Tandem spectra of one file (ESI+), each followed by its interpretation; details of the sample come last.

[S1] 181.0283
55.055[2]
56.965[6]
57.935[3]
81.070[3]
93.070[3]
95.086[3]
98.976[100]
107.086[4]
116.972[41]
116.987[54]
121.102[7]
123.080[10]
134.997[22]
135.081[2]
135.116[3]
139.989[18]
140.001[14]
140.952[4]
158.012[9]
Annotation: Likely inorganic or metal-containing ion.

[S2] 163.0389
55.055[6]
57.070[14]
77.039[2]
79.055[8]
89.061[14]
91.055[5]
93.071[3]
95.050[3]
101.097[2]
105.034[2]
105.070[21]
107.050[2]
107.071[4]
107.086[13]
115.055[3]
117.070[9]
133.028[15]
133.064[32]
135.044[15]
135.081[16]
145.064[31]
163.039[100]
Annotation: Ion C9H7O3+, likely [M+H]+ of C9H6O3; structure open.

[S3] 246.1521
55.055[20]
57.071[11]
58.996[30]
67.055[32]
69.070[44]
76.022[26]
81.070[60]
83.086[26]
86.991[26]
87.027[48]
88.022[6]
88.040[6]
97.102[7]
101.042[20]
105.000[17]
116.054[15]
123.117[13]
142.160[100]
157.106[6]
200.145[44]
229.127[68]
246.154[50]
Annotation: [M+H]+ of C12H23NO2S, probably 2-octyl-1,3-thiazolidine-4-carboxylic acid, CCCCCCCCC1NC(C(=O)O)CS1. Class: Carboxylic acids and derivatives.
Possible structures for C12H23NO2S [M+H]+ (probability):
- 2-octyl-1,3-thiazolidine-4-carboxylic acid, CCCCCCCCC1NC(C(=O)O)CS1: 0.70
- none of these: 0.30
Assigned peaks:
- 246.154: C12H24NO2S+ (precursor)
- 229.127: C12H21O2S+ (loss of NH3)
- 157.106: C9H17S+ (loss of C3H7NO2)
- 142.160: C9H20N+ (loss of C3H4O2S)
- 123.117: C9H15+ (loss of C3H9NO2S)
- 116.054: C5H10NS+ (loss of C7H14O2)
- 105.000: C3H5O2S+ (loss of C9H19N)
- 101.042: C5H9S+ (loss of C7H15NO2)
- 97.102: C7H13+ (loss of C5H11NO2S)
- 88.040: C3H6NO2+ (loss of C9H18S)
- 88.022: C3H6NS+ (loss of C9H18O2)
- 87.027: C4H7S+ (loss of C8H17NO2)
- 86.991: C3H3OS+ (loss of C9H21NO)
- 83.086: C6H11+ (loss of C6H13NO2S)
- 81.070: C6H9+ (loss of C6H15NO2S)
- 76.022: C2H6NS+ (loss of C10H18O2)
- 69.070: C5H9+ (loss of C7H15NO2S)
- 67.055: C5H7+ (loss of C7H17NO2S)
- 58.996: C2H3S+ (loss of C10H21NO2)
- 57.071: C4H9+ (*CCCC)
- 55.055: C4H7+ (loss of C8H17NO2S)

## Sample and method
Source given for the study: Rattus norvegicus
Acquired on: Thermo Q Exactive HF-X Orbitrap
Preparation in this study: Cells washed with PBS, quenched in methanol, extracted with methanol:water 4:1 by freeze-thaw, reconstituted in methanol:water 7:3. HSS T3 reversed-phase UPLC, Q Exactive HF-X, positive and negative ESI, full scan m/z 75-1000 with data-dependent MS2.
Sample: method: positive ion mode, reversed phase HSS T3; chromatography: Reversed phase; ACQUITY UPLC HSS T3 (100 x 2.1mm,1.8um); material: Rat H9C2 cell line
Study: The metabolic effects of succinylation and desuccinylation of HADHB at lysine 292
